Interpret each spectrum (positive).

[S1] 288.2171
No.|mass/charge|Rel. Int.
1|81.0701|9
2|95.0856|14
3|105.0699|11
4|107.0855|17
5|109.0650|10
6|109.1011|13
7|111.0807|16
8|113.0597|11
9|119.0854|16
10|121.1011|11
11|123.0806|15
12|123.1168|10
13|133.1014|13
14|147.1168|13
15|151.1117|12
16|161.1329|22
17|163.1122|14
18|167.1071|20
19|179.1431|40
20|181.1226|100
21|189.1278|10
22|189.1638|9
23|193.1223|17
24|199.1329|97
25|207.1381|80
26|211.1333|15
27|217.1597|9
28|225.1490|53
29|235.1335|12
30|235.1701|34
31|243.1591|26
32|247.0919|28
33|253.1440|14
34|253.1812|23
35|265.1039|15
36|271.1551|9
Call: Ion formula probably C15H30NO4+. (p = 0.87). Retention time: 432 s.
Peak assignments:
81.0701: C6H9+
95.0856: C7H11+
105.0699: C8H9+
107.0855: C8H11+
109.0650: C7H9O+
109.1011: C8H13+
111.0807: C7H11O+
113.0597: C6H9O2+
119.0854: C9H11+
121.1011: C9H13+
123.0806: C8H11O+
123.1168: C9H15+
133.1014: C10H13+
147.1168: C11H15+
151.1117: C10H15O+
161.1329: C12H17+
179.1431: C12H19O+
189.1278: C13H17O+
189.1638: C14H21+
193.1223: C12H17O2+
199.1329: C11H19O3+
207.1381: C13H19O2+
211.1333: C12H19O3+
217.1597: C15H21O+
225.1490: C13H21O3+
235.1701: C15H23O2+
243.1591: C13H23O4+

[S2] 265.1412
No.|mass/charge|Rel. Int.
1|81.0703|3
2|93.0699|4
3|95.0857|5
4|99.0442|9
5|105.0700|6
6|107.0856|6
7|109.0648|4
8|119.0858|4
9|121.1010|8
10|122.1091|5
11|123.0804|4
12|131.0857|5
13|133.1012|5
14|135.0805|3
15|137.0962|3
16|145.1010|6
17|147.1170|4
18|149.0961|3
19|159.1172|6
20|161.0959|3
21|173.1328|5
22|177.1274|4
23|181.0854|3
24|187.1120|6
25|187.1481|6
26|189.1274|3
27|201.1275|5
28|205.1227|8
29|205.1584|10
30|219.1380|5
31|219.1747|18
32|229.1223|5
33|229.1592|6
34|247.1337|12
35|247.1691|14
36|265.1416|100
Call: Likely formula C13H22O4 ([M+Na]+, ion C13H22NaO4+). Another ion of the same compound would help confirm this. (p = 0.72). Retention time: 433 s.
Peak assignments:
81.0703: C6H9+
93.0699: C7H9+
95.0857: C7H11+
99.0442: C5H7O2+
105.0700: C8H9+
107.0856: C8H11+
109.0648: C7H9O+
119.0858: C9H11+
121.1010: C9H13+
123.0804: C8H11O+
131.0857: C10H11+
133.1012: C10H13+
135.0805: C9H11O+
137.0962: C9H13O+
145.1010: C11H13+
147.1170: C11H15+
149.0961: C10H13O+
159.1172: C12H15+
161.0959: C11H13O+
173.1328: C13H17+
177.1274: C12H17O+
181.0854: C10H13O3+
187.1120: C13H15O+
189.1274: C13H17O+
205.1227: C13H17O2+
265.1416: C13H22NaO4+ precursor

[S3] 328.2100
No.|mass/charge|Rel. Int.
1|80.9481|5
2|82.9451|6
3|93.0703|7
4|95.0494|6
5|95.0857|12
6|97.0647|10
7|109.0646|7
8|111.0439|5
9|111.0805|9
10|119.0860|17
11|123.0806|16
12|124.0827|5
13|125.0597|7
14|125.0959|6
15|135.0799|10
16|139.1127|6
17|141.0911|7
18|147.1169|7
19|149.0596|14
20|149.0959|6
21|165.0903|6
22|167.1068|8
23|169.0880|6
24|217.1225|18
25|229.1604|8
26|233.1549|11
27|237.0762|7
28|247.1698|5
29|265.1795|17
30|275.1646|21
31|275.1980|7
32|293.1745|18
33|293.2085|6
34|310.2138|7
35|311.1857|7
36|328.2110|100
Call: By mass alone: 149.0959 C10H13O+, 147.1169 C11H15+, 141.0911 C8H13O2+, 125.0959 C8H13O+, 125.0597 C7H9O2+, 123.0806 C8H11O+, 119.0860 C9H11+, 111.0805 C7H11O+, 111.0439 C6H7O2+, 109.0646 C7H9O+, 97.0647 C6H9O+, 95.0857 C7H11+, 95.0494 C6H7O+, 93.0703 C7H9+. Retention time: 443 s.

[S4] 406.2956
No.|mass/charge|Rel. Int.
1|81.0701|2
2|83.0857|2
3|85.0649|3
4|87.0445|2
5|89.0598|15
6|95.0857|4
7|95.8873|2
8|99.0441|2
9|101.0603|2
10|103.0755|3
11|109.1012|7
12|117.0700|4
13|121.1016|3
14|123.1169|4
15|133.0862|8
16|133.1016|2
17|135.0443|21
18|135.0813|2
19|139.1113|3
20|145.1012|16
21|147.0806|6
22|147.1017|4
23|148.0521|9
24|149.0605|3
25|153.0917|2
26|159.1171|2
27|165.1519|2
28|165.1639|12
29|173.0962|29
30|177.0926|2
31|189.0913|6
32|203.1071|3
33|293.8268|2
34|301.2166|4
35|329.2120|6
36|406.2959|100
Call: Ion formula probably C24H40NO4+. (p = 0.85). Retention time: 445 s.
Peak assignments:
81.0701: C6H9+
83.0857: C6H11+
85.0649: C5H9O+
87.0445: C4H7O2+
95.0857: C7H11+
99.0441: C5H7O2+
101.0603: C5H9O2+
103.0755: C5H11O2+
109.1012: C8H13+
117.0700: C9H9+
121.1016: C9H13+
123.1169: C9H15+
133.1016: C10H13+
135.0443: C8H7O2+
135.0813: C9H11O+
139.1113: C9H15O+
145.1012: C11H13+
147.0806: C10H11O+
147.1017: C7H15O3+
148.0521: C9H8O2+•
149.0605: C9H9O2+
153.0917: C9H13O2+
159.1171: C12H15+
165.1639: C12H21+
173.0962: C12H13O+
189.0913: C12H13O2+
203.1071: C13H15O2+
301.2166: C20H29O2+
329.2120: C21H29O3+
406.2959: C24H40NO4+ precursor

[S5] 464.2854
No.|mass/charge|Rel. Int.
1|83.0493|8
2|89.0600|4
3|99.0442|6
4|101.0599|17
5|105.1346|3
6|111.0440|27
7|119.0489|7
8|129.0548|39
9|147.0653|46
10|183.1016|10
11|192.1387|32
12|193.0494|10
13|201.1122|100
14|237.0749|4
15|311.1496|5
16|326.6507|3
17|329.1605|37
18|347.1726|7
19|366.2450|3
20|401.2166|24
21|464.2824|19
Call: Ion formula probably C22H42NO9+. (p = 0.83). Retention time: 449 s.
Peak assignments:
83.0493: C5H7O+
89.0600: C4H9O2+
99.0442: C5H7O2+
101.0599: C5H9O2+
111.0440: C6H7O2+
119.0489: C8H7O+
129.0548: C6H9O3+
147.0653: C6H11O4+
183.1016: C10H15O3+
192.1387: C12H18NO+
193.0494: C10H9O4+
201.1122: C10H17O4+
401.2166: C20H33O8+
464.2824: C22H42NO9+ precursor

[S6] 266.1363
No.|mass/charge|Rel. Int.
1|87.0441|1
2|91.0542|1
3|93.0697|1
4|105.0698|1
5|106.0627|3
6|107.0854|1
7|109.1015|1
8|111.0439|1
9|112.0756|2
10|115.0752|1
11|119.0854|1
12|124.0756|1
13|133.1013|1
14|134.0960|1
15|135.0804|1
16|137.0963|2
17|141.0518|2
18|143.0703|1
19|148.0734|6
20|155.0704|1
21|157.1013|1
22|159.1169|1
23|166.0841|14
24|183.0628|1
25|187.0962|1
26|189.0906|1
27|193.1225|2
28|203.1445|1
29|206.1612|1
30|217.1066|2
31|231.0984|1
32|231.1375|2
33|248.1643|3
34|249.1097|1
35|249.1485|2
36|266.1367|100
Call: Likely formula C12H21NO4 ([M+Na]+, ion C12H21NNaO4+). (p = 0.81). Retention time: 457 s.
Peak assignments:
87.0441: C4H7O2+
91.0542: C7H7+
93.0697: C7H9+
105.0698: C8H9+
106.0627: C5H9NNa+
107.0854: C8H11+
109.1015: C8H13+
111.0439: C6H7O2+
112.0756: C6H10NO+
115.0752: C6H11O2+
119.0854: C9H11+
124.0756: C7H10NO+
133.1013: C10H13+
134.0960: C9H12N+
135.0804: C9H11O+
137.0963: C9H13O+
141.0518: C5H10NaO3+
143.0703: C7H11O3+
148.0734: C7H11NNaO+
155.0704: C8H11O3+
166.0841: C7H13NNaO2+
183.0628: C7H12NaO4+
187.0962: C9H15O4+
189.0906: C12H13O2+
193.1225: C12H17O2+
249.1097: C12H18NaO4+
266.1367: C12H21NNaO4+ precursor

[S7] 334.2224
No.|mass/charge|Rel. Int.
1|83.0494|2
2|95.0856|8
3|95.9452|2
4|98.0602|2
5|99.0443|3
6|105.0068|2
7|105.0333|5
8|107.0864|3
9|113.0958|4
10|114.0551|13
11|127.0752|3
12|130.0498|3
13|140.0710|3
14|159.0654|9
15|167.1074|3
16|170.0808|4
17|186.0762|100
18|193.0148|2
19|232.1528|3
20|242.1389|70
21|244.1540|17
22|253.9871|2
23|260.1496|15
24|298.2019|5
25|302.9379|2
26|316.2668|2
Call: Ion formula probably C16H32NO6+. Another ion of the same compound would help confirm this. Some main peaks are unassigned, so the spectrum may be mixed. Retention time: 461 s.

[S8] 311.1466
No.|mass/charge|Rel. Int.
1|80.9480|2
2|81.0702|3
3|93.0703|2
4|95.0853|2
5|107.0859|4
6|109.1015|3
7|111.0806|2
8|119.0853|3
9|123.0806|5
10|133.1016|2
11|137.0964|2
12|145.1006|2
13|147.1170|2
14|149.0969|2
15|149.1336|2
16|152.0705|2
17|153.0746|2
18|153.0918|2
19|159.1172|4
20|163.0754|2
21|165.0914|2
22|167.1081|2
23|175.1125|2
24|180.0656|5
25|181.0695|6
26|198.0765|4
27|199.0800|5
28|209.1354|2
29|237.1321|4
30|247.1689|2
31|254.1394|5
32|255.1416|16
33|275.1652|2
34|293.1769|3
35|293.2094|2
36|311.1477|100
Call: Ion formula probably C14H24NaO6+. This spectrum alone may not be enough to confirm it. Retention time: 465 s.

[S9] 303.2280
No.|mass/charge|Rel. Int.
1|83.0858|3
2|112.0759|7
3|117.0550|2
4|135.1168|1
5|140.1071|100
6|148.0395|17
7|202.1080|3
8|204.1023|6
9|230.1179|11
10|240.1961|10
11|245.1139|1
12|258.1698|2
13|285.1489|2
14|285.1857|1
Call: Tentative formulas, best first: C15H31N2O4+, score 0.83. Top candidate: [M+H]+ of C15H30N2O4. Under C15H31N2O4+: fragment formulas: 240.1961 C14H26NO2+, 140.1071 C8H14NO+, 112.0759 C6H10NO+. Retention time: 490 s.

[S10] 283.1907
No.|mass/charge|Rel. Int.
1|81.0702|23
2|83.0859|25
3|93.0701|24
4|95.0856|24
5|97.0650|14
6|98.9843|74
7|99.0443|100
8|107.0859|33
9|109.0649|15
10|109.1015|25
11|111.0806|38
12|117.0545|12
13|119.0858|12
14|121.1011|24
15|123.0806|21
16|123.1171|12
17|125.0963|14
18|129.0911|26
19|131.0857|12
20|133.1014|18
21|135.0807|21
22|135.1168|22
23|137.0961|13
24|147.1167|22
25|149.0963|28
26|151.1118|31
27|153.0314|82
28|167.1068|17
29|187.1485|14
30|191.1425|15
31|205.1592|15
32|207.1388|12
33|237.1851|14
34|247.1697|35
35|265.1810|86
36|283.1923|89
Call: Likely formula C16H26O4 ([M+H]+, ion C16H27O4+). (p = 0.80). Retention time: 505 s.
Peak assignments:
81.0702: C6H9+
83.0859: C6H11+
93.0701: C7H9+
95.0856: C7H11+
97.0650: C6H9O+
99.0443: C5H7O2+
107.0859: C8H11+
109.0649: C7H9O+
109.1015: C8H13+
111.0806: C7H11O+
117.0545: C5H9O3+
119.0858: C9H11+
121.1011: C9H13+
123.0806: C8H11O+
123.1171: C9H15+
125.0963: C8H13O+
129.0911: C7H13O2+
131.0857: C10H11+
133.1014: C10H13+
135.0807: C9H11O+
135.1168: C10H15+
137.0961: C9H13O+
147.1167: C11H15+
149.0963: C10H13O+
151.1118: C10H15O+
167.1068: C10H15O2+
187.1485: C14H19+
191.1425: C13H19O+
205.1592: C14H21O+
207.1388: C13H19O2+
237.1851: C15H25O2+
247.1697: C16H23O2+
265.1810: C16H25O3+
283.1923: C16H27O4+ precursor

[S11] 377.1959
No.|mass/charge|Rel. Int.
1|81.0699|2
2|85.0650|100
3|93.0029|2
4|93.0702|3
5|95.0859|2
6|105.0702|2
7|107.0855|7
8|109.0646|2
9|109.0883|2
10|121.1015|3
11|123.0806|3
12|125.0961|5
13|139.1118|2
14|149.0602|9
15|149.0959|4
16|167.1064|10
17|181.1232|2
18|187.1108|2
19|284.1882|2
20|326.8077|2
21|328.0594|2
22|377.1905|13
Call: Likely formula C21H28O6 ([M+H]+, ion C21H29O6+). (p = 0.86). Retention time: 509 s.
Peak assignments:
85.0650: C5H9O+
107.0855: C8H11+
125.0961: C8H13O+
149.0602: C9H9O2+
167.1064: C10H15O2+

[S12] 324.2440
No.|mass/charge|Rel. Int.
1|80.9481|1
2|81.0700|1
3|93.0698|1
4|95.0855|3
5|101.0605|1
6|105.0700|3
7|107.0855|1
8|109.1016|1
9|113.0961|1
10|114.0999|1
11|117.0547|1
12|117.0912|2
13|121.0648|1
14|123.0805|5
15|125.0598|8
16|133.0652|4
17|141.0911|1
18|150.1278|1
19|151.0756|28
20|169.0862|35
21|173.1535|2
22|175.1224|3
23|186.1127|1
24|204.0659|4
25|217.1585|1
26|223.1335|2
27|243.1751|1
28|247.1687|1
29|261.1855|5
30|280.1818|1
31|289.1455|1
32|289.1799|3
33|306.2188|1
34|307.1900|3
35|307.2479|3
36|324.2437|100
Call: By mass alone: 123.0805 C8H11O+, 117.0912 C6H13O2+, 105.0700 C8H9+, 95.0855 C7H11+. Retention time: 543 s.

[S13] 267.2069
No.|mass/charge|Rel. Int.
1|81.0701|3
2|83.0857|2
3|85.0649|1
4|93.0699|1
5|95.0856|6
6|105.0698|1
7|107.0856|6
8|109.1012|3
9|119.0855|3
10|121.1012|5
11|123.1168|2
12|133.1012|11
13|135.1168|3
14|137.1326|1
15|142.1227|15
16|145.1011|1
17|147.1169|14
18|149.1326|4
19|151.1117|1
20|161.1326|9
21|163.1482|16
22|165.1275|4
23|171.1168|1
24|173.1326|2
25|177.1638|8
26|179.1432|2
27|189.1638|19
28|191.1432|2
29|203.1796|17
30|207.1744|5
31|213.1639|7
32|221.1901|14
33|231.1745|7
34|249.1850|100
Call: Ion formula probably C15H27N2O2+. Another ion of the same compound would help confirm this. Retention time: 545 s.

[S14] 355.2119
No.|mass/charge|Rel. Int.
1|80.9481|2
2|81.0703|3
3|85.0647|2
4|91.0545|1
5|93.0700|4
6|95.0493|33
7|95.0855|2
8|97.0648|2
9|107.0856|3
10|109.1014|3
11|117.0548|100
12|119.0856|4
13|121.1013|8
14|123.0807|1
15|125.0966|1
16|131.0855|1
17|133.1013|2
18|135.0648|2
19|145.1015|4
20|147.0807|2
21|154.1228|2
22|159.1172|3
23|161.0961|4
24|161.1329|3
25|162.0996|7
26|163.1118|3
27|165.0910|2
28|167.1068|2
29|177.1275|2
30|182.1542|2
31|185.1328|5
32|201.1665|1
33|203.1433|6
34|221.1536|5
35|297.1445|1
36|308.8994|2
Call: Likely formula C19H30O6 ([M+H]+, ion C19H31O6+). (p = 0.83). Retention time: 549 s.
Peak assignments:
95.0493: C6H7O+
117.0548: C5H9O3+
121.1013: C9H13+
161.0961: C11H13O+
185.1328: C14H17+
203.1433: C14H19O+
221.1536: C14H21O2+
Possible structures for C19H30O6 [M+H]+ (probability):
CC(=O)OCC(O)COC(=O)C1C(C)CCC2(C)C=CCCC12CO (in silico) (0.03)
CC(=O)OCC(O)COC(=O)C1C(C)CC(O)C2(C)C=CCCC12C (in silico) (0.03)
CC(=O)OCC(O)COC(=O)C1C(CO)CCC2(C)C=CCCC12C (in silico) (0.03)
CC(=O)OCC(O)COC(=O)C1C(C)CCC2(C)C3OC3CCC12C (in silico) (0.03)
not listed (0.88)

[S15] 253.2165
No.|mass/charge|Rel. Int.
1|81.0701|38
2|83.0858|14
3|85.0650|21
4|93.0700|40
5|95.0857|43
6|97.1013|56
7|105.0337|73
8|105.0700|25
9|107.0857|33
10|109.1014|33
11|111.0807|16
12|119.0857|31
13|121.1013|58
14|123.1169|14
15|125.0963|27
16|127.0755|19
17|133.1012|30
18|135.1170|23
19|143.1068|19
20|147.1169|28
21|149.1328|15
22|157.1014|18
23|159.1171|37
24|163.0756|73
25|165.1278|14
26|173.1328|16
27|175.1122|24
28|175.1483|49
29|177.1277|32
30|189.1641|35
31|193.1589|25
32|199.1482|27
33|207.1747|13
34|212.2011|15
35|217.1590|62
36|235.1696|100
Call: Ion formula probably C16H29O2+. (p = 0.60). Retention time: 560 s.
Peak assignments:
81.0701: C6H9+
83.0858: C6H11+
85.0650: C5H9O+
93.0700: C7H9+
95.0857: C7H11+
97.1013: C7H13+
105.0700: C8H9+
107.0857: C8H11+
109.1014: C8H13+
111.0807: C7H11O+
119.0857: C9H11+
121.1013: C9H13+
123.1169: C9H15+
125.0963: C8H13O+
127.0755: C7H11O2+
133.1012: C10H13+
135.1170: C10H15+
143.1068: C8H15O2+
149.1328: C11H17+
165.1278: C11H17O+
173.1328: C13H17+
175.1483: C13H19+
189.1641: C14H21+
193.1589: C13H21O+
207.1747: C14H23O+

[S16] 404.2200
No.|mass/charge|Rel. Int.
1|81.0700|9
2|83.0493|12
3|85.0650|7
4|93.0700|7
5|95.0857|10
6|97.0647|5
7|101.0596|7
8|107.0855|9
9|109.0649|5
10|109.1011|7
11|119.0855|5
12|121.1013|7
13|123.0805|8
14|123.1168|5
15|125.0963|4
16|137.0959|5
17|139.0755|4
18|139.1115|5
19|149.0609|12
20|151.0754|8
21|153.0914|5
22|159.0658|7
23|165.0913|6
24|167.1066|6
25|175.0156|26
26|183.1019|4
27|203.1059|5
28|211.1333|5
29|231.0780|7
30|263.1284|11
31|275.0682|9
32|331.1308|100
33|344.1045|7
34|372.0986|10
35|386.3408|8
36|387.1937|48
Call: Tentative formulas, best first: C19H35NO6P+, score 0.21. Precursor loses NH3 to 387.1937. By mass alone: 165.0913 C10H13O2+, 159.0658 C7H11O4+, 151.0754 C9H11O2+, 139.1115 C9H15O+, 123.0805 C8H11O+, 121.1013 C9H13+, 109.1011 C8H13+, 107.0855 C8H11+, 101.0596 C5H9O2+, 97.0647 C6H9O+, 95.0857 C7H11+, 93.0700 C7H9+, 85.0650 C5H9O+, 83.0493 C5H7O+, 81.0700 C6H9+. Retention time: 579 s.

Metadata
Acquired on: Q Exactive
Run type: blank
Project: Moorea2021 Diel PearlJam Recharge
